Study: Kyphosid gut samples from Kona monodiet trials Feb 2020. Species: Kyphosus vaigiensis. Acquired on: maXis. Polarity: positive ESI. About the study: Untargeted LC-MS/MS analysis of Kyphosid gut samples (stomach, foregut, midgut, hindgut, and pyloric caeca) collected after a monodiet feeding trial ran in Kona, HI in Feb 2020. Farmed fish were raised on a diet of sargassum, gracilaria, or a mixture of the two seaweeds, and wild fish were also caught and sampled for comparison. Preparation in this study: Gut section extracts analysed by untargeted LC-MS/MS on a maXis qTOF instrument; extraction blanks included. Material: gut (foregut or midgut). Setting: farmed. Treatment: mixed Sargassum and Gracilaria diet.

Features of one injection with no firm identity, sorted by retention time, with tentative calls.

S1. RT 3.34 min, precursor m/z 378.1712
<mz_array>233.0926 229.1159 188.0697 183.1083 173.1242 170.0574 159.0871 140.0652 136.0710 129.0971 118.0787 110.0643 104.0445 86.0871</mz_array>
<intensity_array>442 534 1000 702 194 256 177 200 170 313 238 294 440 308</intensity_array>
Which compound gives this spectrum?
Likely formula C15H27N3O6S ([M+H]+, ion C15H28N3O6S+). This scan alone may not settle the call.
Fragment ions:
- 233.0926 C12H13N2O3+
- 188.0697 C11H10NO2+
- 170.0574 C8H10O4+•
- 136.0710 C3H10N3O3+
- 118.0787 C9H10+•
Structure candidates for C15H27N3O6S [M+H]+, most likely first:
- Val-Glu-Met, CSCCC(NC(=O)C(CCC(=O)O)NC(=O)C(N)C(C)C)C(=O)O: 32%
- not listed: 68%

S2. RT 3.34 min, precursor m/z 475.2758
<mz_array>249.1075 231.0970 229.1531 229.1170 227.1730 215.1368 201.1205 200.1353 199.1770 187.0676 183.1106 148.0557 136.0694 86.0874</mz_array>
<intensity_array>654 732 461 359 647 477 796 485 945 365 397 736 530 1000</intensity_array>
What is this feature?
Best ion formula, uncertain: C21H39N4O8+. This scan alone may not settle the call. Some main peaks are unassigned, so the spectrum may be mixed.

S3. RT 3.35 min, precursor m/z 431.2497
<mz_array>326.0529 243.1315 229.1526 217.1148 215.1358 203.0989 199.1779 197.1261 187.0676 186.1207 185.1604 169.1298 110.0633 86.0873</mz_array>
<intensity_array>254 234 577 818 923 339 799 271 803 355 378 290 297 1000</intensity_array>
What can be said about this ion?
Best ion formula, uncertain: C19H35N4O7+. This scan alone may not settle the call. Some main peaks are unassigned, so the spectrum may be mixed.

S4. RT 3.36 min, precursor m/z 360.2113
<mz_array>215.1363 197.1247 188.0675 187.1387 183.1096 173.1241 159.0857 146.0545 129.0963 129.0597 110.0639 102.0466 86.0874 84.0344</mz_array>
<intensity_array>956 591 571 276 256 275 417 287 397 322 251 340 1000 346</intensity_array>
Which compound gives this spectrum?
Best ion formula, uncertain: C16H30N3O6+. This scan alone may not settle the call. Some main peaks are unassigned, so the spectrum may be mixed.

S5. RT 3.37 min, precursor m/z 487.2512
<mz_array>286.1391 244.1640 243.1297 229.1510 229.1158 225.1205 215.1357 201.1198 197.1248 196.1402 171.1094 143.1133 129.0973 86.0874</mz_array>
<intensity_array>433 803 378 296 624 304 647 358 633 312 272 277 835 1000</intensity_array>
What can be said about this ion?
Not annotated.

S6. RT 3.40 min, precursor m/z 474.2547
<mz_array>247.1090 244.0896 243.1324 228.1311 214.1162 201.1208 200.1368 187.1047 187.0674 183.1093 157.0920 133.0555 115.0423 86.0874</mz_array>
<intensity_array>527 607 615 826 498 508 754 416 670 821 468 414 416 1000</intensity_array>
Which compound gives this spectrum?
Best ion formula, uncertain: C20H36N5O8+. This scan alone may not settle the call.

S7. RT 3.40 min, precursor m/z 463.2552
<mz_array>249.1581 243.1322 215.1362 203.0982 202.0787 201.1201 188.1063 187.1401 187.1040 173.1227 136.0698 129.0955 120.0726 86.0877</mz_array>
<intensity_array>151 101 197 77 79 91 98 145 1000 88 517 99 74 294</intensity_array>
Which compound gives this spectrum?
Composition C23H35N4O6+; not identified further. This scan alone may not settle the call.

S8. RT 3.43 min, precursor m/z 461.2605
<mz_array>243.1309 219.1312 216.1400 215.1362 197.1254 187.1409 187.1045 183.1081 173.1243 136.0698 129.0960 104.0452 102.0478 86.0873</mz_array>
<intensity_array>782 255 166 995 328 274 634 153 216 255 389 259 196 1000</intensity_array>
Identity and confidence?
Best ion formula, uncertain: C20H37N4O8+. This scan alone may not settle the call. Some main peaks are unassigned, so the spectrum may be mixed.

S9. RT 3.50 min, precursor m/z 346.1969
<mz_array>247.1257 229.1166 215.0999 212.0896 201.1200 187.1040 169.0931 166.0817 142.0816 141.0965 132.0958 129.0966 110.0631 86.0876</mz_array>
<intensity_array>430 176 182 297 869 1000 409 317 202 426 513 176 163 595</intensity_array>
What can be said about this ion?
Composition C15H28N3O6+; not identified further. This scan alone may not settle the call. Some main peaks are unassigned, so the spectrum may be mixed.

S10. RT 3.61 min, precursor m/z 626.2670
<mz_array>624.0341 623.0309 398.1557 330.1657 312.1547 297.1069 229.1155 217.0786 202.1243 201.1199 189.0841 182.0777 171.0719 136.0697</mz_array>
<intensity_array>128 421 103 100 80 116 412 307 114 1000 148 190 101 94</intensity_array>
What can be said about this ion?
Composition C27H40N5O12+; not identified further. Some main peaks are unassigned, so the spectrum may be mixed.

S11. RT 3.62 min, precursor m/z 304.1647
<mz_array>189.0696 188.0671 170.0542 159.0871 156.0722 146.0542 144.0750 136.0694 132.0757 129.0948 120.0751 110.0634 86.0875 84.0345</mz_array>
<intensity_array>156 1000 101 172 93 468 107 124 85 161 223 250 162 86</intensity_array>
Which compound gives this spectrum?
Composition C16H22N3O3+; not identified further. This scan alone may not settle the call. Some main peaks are unassigned, so the spectrum may be mixed.

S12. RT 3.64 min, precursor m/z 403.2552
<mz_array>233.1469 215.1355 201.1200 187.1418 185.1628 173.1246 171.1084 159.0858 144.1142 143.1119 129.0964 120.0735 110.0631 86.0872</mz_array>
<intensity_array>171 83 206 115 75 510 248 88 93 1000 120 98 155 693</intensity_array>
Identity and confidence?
Best ion formula, uncertain: C18H35N4O6+. This scan alone may not settle the call. Some main peaks are unassigned, so the spectrum may be mixed.

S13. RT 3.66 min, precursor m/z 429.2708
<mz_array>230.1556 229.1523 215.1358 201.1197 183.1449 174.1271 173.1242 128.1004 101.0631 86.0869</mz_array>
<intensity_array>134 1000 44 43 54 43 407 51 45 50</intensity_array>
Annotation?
Best ion formula, uncertain: C20H37N4O6+. This scan alone may not settle the call. Some main peaks are unassigned, so the spectrum may be mixed.

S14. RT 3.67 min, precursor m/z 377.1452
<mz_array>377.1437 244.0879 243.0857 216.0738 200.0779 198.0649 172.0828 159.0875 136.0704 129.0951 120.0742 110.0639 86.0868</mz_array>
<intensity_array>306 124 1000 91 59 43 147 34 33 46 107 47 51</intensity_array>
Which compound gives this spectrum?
Tentatively Riboflavin, Cc1cc2nc3c(=O)[nH]c(=O)nc-3n(CC(O)C(O)C(O)CO)c2cc1C (C17H20N4O6, [M+H]+). Class: Pteridines and derivatives. This scan alone may not settle the call.
Fragment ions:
- 377.1437 C17H21N4O6+ (precursor)
- 243.0857 C11H15O6+
Structure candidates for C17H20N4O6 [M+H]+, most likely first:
- Riboflavin, Cc1cc2nc3c(=O)[nH]c(=O)nc-3n(CC(O)C(O)C(O)CO)c2cc1C: 56%
- Cc1cc2nc3[nH]c(=O)n(CC(O)C(O)C(O)CO)c(=O)c3nc2cc1C: 8%
- Cc1cc2nc(-c3nnco3)c(=O)n(CC(O)C(O)C(O)CO)c2cc1C: 7%
- Cc1cccc2c1nc1c(=O)n(C)c(=O)nc-1n2CC(O)C(O)C(O)CO: 6%
- not listed: 23%

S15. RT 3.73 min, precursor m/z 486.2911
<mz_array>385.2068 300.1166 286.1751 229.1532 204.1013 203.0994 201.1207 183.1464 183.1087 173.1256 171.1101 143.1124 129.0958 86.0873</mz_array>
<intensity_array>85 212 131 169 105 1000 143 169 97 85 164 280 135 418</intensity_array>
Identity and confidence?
Best ion formula, uncertain: C22H40N5O7+. This scan alone may not settle the call.

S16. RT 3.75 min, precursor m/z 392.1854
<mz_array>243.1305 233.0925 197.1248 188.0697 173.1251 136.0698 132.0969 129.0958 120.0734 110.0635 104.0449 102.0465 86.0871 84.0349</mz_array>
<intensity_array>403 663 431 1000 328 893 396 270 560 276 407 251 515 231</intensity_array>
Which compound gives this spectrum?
Best ion formula, uncertain: C16H30N3O6S+. This scan alone may not settle the call.

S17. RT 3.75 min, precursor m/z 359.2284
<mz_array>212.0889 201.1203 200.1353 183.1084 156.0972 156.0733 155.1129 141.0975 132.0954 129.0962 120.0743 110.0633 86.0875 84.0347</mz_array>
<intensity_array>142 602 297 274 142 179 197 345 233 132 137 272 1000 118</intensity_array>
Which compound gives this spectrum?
Composition C16H31N4O5+; not identified further. This scan alone may not settle the call.

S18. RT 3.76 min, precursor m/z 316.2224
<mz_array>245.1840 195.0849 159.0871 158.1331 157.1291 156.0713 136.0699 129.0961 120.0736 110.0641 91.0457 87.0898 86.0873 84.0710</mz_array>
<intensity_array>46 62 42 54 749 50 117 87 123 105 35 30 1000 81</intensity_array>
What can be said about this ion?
Best ion formula, uncertain: C15H30N3O4+. This scan alone may not settle the call. Some main peaks are unassigned, so the spectrum may be mixed.

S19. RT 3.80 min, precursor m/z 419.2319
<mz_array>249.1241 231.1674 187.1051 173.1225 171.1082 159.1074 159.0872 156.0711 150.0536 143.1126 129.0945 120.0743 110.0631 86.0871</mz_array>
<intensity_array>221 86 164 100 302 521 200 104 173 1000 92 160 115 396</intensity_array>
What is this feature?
Best ion formula, uncertain: C18H35N4O5S+. This scan alone may not settle the call.

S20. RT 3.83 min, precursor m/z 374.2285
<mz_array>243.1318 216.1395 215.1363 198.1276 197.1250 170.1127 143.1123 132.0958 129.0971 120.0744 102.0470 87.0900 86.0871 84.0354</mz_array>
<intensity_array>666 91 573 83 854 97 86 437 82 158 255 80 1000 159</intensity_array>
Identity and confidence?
Best ion formula, uncertain: C17H32N3O6+. This scan alone may not settle the call. Some main peaks are unassigned, so the spectrum may be mixed.

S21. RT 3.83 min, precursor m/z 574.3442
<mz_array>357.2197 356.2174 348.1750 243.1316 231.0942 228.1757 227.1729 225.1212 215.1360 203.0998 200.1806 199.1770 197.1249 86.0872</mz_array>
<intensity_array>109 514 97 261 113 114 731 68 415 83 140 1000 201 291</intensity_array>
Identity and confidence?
Likely formula C26H47N5O9 ([M+H]+, ion C26H48N5O9+).

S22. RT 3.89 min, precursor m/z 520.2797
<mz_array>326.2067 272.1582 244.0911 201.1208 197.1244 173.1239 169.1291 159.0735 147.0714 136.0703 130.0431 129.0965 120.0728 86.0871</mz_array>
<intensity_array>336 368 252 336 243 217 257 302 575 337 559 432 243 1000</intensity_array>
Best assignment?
Likely formula C22H41N5O7S ([M+H]+, ion C22H42N5O7S+). This scan alone may not settle the call.
Fragment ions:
- 326.2067 C16H28N3O4+
- 272.1582 C18H24S+•
- 244.0911 C13H14N3S+
- 197.1244 C5H17N4O4+
- 130.0431 C4H8N3S+

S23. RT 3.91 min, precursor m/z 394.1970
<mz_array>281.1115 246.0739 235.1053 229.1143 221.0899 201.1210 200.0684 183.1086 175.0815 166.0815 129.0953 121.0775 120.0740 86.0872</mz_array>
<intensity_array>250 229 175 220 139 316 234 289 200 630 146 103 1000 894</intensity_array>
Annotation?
Best ion formula, uncertain: C19H28N3O6+. This scan alone may not settle the call. Some main peaks are unassigned, so the spectrum may be mixed.

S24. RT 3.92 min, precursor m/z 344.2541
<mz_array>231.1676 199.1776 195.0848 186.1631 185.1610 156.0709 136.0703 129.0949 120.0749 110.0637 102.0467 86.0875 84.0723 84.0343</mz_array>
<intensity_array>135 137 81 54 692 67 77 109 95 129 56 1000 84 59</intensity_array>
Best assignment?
Composition C17H34N3O4+; not identified further. This scan alone may not settle the call. Some main peaks are unassigned, so the spectrum may be mixed.

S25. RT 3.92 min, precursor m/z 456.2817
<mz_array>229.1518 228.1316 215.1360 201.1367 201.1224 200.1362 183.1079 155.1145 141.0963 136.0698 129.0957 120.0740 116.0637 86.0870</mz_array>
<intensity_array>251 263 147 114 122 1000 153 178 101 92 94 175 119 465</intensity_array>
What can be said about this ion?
Composition C21H38N5O6+; not identified further. This scan alone may not settle the call. Some main peaks are unassigned, so the spectrum may be mixed.

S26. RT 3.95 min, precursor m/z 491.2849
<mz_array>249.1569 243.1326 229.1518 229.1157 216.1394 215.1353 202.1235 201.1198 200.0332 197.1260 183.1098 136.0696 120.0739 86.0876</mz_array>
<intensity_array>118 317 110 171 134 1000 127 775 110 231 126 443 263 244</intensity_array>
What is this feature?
Best ion formula, uncertain: C25H39N4O6+. This scan alone may not settle the call. Some main peaks are unassigned, so the spectrum may be mixed.

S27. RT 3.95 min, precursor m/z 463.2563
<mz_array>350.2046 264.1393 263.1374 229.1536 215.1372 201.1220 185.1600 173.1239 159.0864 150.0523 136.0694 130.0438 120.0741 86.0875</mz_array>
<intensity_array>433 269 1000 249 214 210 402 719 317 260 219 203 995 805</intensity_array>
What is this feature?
Best ion formula, uncertain: C23H35N4O6+. This scan alone may not settle the call.

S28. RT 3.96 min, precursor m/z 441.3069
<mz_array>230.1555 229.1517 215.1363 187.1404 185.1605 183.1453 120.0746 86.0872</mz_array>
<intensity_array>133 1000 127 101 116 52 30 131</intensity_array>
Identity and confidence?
Composition C22H41N4O5+; not identified further. This scan alone may not settle the call. Some main peaks are unassigned, so the spectrum may be mixed.

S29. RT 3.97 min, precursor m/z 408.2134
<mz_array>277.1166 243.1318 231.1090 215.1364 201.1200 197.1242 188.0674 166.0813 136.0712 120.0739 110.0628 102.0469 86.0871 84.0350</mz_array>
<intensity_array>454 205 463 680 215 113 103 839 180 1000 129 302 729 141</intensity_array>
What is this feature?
Composition C20H30N3O6+; not identified further. This scan alone may not settle the call. Some main peaks are unassigned, so the spectrum may be mixed.
